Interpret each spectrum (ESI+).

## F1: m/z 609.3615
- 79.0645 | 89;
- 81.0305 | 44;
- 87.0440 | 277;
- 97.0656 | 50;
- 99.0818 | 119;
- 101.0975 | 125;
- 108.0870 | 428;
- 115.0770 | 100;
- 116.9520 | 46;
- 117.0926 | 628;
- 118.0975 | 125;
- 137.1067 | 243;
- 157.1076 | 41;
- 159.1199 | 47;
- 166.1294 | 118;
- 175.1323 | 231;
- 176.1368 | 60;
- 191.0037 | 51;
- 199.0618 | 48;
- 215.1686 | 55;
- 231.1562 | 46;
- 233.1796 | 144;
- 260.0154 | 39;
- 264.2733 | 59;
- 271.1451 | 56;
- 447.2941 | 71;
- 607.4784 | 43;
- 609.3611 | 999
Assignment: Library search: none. No confident formula. Small ions: 117.0926 C6H13O2+, 101.0975 C6H13O+, 99.0818 C6H11O+, 97.0656 C6H9O+, 87.0440 C4H7O2+. tR 9.7 min.

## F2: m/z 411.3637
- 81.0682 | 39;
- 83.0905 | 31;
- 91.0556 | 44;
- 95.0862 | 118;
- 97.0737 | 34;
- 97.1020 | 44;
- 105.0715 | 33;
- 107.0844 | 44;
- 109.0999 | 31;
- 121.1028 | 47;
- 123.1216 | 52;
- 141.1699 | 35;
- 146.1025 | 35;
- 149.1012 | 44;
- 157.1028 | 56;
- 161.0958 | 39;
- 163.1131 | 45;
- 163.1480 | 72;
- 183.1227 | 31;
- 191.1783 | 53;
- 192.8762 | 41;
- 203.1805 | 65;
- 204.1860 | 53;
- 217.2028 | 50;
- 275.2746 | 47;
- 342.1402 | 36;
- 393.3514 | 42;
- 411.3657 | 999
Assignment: The ion is C29H47O+. tR 9.6 min.

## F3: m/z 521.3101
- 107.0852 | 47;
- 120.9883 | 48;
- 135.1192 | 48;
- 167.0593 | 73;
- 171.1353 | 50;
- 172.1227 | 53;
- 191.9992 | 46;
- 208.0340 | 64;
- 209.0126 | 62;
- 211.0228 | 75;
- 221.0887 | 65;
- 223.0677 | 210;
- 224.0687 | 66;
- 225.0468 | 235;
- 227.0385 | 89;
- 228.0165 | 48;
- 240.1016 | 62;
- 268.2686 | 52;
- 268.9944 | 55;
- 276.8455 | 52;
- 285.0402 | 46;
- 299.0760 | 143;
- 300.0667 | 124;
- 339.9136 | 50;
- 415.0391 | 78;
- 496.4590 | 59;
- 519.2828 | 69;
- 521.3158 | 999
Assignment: Likely siloxane background ion. A better scan would help confirm this. (p = 0.93). tR 9.7 min.

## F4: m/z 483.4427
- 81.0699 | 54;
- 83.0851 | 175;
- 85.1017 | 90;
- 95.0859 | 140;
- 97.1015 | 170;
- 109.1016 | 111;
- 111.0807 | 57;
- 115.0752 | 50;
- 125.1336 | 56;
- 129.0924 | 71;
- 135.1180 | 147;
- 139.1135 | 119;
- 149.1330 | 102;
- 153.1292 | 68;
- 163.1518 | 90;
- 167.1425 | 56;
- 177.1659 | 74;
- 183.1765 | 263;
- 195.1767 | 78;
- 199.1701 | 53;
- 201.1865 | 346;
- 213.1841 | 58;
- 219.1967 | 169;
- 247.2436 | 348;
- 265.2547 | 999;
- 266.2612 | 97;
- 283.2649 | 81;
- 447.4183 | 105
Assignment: Tentatively 12-dodecanoyloxyoctadecanoic acid, CCCCCCCCCCCC(=O)OC(CCCCCC)CCCCCCCCCCC(=O)O or a related isomer (C30H58O4, [M+H]+). Likely class: Fatty Acyls. (p = 0.52). tR 9.6 min.
Fragment ions: 81.0699 C6H9+ | 83.0851 C6H11+ | 85.1017 C6H13+ | 95.0859 C7H11+ | 97.1015 C7H13+ | 109.1016 C8H13+ | 111.0807 C7H11O+ | 115.0752 C6H11O2+ | 125.1336 C9H17+ | 129.0924 C7H13O2+ | 135.1180 C10H15+ | 139.1135 C9H15O+ | 149.1330 C11H17+ | 153.1292 C10H17O+ | 183.1765 C12H23O+ | 199.1701 C12H23O2+ | 201.1865 C12H25O2+ | 219.1967 C12H27O3+ | 247.2436 C18H31+ | 265.2547 C18H33O+ | 283.2649 C18H35O2+
Possible structures for C30H58O4 [M+H]+ (probability): 10% FAHFA 30:0, CCCCCCCCCCCC(=O)OC(CCCCCCCCC)CCCCCCCC(=O)O | 10% 12-dodecanoyloxyoctadecanoic acid, CCCCCCCCCCCC(=O)OC(CCCCCC)CCCCCCCCCCC(=O)O | 4% 10-dodecanoyloxyoctadecanoic acid, CCCCCCCCCCCC(=O)OC(CCCCCCCC)CCCCCCCCC(=O)O | 76% not listed

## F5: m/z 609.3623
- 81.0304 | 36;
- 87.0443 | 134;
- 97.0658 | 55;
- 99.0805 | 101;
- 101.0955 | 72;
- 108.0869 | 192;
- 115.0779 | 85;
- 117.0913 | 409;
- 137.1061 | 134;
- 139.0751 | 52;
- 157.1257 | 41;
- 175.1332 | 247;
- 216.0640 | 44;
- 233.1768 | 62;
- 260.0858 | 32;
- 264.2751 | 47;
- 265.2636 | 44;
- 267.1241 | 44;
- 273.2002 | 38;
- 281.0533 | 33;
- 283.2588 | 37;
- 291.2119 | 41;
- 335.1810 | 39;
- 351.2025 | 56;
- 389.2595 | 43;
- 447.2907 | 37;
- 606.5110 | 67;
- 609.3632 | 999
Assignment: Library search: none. No confident formula. Small ions: 97.0658 C6H9O+, 87.0443 C4H7O2+. tR 9.6 min.

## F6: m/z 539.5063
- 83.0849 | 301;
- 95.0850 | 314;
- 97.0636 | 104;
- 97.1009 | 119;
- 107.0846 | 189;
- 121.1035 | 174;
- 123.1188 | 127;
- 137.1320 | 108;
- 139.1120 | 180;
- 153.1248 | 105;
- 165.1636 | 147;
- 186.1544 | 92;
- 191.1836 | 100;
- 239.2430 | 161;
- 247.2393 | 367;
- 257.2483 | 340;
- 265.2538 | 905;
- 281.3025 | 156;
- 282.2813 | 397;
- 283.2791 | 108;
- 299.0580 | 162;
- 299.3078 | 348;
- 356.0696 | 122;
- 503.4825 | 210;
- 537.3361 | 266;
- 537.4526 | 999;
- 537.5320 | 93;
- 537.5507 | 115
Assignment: The ion is C34H67O4+. Much of the strong signal is not assigned to this ion. tR 9.7 min.

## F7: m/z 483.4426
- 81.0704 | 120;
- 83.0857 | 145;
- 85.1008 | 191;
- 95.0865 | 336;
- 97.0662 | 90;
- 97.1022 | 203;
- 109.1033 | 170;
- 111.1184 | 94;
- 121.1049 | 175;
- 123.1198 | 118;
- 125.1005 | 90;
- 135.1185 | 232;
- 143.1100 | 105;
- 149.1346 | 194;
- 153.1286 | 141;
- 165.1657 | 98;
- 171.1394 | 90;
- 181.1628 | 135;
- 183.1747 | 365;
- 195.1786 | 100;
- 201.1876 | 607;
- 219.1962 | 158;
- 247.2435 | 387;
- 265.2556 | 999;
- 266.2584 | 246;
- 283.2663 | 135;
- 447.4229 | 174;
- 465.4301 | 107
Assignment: Tentatively 12-dodecanoyloxyoctadecanoic acid, CCCCCCCCCCCC(=O)OC(CCCCCC)CCCCCCCCCCC(=O)O or a related isomer (C30H58O4, [M+H]+). Likely class: Fatty Acyls. (p = 0.52). tR 9.6 min.
Fragment ions: 81.0704 C6H9+ | 83.0857 C6H11+ | 85.1008 C6H13+ | 95.0865 C7H11+ | 97.0662 C6H9O+ | 97.1022 C7H13+ | 111.1184 C8H15+ | 135.1185 C10H15+ | 153.1286 C10H17O+ | 165.1657 C12H21+ | 171.1394 C10H19O2+ | 183.1747 C12H23O+ | 219.1962 C12H27O3+ | 247.2435 C18H31+ | 265.2556 C18H33O+ | 283.2663 C18H35O2+ | 447.4229 C30H55O2+ loss of 2 H2O
Possible structures for C30H58O4 [M+H]+ (probability): 10% FAHFA 30:0, CCCCCCCCCCCC(=O)OC(CCCCCCCCC)CCCCCCCC(=O)O | 10% 12-dodecanoyloxyoctadecanoic acid, CCCCCCCCCCCC(=O)OC(CCCCCC)CCCCCCCCCCC(=O)O | 4% 10-dodecanoyloxyoctadecanoic acid, CCCCCCCCCCCC(=O)OC(CCCCCCCC)CCCCCCCCC(=O)O | 76% not listed

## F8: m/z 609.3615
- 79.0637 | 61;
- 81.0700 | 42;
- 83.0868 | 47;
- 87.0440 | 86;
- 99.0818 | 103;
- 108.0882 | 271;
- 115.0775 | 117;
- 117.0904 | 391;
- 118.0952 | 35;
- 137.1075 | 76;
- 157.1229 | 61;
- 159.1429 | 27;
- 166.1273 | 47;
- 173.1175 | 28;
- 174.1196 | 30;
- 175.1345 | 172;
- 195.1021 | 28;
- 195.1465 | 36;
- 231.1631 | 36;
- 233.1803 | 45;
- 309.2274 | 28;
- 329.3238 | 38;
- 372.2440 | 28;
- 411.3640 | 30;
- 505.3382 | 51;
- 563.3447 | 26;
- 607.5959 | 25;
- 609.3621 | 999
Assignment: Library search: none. No confident formula. Small ions: 137.1075 C8H13N2+, 99.0818 C6H11O+, 87.0440 C4H7O2+, 83.0868 C6H11+, 81.0700 C6H9+. tR 9.7 min.

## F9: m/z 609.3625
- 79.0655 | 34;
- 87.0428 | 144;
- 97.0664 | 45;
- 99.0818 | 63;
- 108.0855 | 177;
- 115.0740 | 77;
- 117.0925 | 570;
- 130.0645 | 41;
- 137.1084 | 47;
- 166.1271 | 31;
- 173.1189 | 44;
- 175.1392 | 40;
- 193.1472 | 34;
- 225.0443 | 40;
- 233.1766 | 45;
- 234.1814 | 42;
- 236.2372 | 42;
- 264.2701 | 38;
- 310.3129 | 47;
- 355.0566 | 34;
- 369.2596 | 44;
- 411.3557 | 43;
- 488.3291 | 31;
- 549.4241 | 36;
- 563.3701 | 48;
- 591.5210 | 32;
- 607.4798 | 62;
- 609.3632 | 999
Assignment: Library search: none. No confident formula. Small ions: 173.1189 C9H17O3+, 137.1084 C8H13N2+, 117.0925 C6H13O2+, 99.0818 C6H11O+. tR 9.7 min.

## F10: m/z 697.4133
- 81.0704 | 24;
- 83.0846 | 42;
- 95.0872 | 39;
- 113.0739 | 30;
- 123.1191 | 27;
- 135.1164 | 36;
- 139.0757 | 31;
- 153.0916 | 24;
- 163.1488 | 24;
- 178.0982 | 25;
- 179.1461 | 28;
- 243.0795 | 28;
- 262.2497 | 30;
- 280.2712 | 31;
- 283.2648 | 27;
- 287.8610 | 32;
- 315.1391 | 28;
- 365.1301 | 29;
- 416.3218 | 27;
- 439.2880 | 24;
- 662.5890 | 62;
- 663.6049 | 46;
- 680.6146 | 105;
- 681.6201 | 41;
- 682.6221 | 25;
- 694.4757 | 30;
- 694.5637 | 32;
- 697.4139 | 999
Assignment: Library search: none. No confident formula. Small ions: 163.1488 C12H19+, 81.0704 C6H9+. tR 9.6 min.

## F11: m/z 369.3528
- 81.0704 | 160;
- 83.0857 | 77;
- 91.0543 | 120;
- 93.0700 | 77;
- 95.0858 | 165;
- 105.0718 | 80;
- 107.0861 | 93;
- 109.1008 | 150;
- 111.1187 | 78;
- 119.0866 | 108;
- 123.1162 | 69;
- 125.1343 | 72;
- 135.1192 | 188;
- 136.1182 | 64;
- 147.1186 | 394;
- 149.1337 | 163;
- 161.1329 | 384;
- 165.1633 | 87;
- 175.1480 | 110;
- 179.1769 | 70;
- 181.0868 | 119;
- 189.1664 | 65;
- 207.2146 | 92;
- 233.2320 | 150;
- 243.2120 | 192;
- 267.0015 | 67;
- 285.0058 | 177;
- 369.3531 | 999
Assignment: The ion is C27H45+. tR 9.6 min.

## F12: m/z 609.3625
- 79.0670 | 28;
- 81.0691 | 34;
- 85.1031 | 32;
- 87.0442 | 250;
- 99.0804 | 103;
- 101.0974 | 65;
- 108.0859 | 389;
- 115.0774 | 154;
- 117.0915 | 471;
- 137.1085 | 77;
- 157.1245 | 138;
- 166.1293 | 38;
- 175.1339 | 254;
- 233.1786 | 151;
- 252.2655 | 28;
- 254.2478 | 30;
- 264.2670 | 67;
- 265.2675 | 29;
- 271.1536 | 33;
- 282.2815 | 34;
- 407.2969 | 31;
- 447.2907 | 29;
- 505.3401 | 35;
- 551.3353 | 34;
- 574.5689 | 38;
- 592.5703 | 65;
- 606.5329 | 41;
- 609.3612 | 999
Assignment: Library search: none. No confident formula. Small ions: 137.1085 C8H13N2+, 101.0974 C6H13O+, 87.0442 C4H7O2+. tR 9.6 min.

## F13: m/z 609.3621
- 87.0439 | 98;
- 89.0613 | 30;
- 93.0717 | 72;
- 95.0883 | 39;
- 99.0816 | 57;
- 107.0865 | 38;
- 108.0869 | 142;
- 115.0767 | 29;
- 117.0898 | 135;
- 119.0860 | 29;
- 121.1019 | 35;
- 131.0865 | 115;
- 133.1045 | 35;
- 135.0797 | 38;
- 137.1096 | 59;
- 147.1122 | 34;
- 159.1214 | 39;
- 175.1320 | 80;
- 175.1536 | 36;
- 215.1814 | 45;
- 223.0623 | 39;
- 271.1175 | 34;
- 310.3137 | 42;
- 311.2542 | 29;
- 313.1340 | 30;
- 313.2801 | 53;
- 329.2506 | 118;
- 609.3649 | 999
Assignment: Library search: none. No confident formula. Small ions: 131.0865 C10H11+, 121.1019 C9H13+, 119.0860 C9H11+, 115.0767 C6H11O2+, 107.0865 C8H11+, 99.0816 C6H11O+, 87.0439 C4H7O2+. tR 9.7 min.

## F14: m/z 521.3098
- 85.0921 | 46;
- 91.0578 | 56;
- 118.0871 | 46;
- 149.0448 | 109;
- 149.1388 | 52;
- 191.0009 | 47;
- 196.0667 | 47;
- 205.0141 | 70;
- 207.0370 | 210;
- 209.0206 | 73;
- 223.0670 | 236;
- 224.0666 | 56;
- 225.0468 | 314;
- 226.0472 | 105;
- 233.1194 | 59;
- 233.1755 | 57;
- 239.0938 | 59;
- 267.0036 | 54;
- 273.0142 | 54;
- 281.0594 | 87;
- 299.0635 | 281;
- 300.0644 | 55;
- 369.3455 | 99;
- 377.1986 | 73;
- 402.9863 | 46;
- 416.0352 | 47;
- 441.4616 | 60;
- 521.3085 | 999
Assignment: Likely siloxane background ion. A better scan would help confirm this. (p = 0.93). tR 9.5 min.

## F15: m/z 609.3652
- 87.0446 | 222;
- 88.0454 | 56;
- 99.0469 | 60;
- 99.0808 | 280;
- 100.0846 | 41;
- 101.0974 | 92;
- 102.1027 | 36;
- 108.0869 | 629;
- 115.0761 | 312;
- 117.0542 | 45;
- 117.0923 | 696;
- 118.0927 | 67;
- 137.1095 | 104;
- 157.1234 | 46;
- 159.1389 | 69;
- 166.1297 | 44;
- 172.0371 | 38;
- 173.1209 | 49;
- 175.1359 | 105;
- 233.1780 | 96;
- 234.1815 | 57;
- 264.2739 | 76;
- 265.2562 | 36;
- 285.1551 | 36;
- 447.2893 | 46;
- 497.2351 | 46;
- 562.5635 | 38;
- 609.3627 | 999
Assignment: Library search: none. No confident formula. Small ions: 157.1234 C9H17O2+, 117.0923 C6H13O2+, 115.0761 C6H11O2+, 101.0974 C6H13O+, 87.0446 C4H7O2+. tR 9.6 min.

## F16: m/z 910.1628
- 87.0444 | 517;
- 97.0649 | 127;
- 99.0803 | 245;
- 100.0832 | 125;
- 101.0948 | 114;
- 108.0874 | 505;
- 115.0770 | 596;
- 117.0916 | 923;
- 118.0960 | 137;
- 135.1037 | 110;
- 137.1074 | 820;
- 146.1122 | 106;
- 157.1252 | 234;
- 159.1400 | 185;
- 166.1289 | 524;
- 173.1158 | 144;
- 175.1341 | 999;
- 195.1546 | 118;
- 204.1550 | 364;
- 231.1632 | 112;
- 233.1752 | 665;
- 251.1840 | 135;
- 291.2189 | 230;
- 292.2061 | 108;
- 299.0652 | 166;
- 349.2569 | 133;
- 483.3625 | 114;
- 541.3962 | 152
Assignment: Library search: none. No confident formula. Small ions: 137.1074 C8H13N2+, 87.0444 C4H7O2+. tR 9.6 min.

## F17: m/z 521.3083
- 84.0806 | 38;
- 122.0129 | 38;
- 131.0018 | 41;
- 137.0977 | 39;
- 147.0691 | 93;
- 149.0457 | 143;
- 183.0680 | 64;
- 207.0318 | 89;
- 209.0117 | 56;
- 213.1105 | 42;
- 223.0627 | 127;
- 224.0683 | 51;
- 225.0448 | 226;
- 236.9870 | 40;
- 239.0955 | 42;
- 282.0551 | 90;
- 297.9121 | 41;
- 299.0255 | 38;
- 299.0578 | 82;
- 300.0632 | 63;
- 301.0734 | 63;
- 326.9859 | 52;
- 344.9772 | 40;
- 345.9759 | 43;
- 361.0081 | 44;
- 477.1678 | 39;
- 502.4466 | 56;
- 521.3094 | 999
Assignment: Likely siloxane background ion. A better scan would help confirm this. (p = 0.93). tR 9.7 min.

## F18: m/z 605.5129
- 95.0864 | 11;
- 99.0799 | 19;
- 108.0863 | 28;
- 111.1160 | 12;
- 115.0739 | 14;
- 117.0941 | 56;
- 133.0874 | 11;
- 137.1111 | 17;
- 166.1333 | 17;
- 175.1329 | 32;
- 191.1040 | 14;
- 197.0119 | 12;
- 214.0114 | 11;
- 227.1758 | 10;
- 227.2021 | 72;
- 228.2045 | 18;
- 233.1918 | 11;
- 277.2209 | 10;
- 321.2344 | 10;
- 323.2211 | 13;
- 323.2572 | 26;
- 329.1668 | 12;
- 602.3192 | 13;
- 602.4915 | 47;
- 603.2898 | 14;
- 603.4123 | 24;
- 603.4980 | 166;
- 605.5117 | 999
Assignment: Tentative composition C36H70NaO5+. This ion alone may not settle the call. tR 9.5 min.

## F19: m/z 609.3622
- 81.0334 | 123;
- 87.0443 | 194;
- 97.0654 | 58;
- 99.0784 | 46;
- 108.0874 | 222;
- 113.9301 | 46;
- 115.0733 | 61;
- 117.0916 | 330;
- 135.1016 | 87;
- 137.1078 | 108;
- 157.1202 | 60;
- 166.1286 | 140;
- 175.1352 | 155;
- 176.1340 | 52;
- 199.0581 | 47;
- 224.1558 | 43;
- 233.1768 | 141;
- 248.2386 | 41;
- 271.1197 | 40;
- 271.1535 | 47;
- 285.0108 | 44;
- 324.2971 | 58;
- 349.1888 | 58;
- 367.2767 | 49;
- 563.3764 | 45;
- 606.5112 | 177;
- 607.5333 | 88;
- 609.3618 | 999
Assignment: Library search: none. No confident formula. Small ions: 137.1078 C8H13N2+, 135.1016 C6H15O3+, 97.0654 C6H9O+, 87.0443 C4H7O2+. tR 9.6 min.

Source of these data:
Organism or sample type: Homo sapiens
Mass spectrometer: maXis
Treatment: antibiotic use: <1 month
Material: stool
Extract: 90% ethanol
Clinical group: rotavirus vaccine responder
Cesarean delivery: No
Data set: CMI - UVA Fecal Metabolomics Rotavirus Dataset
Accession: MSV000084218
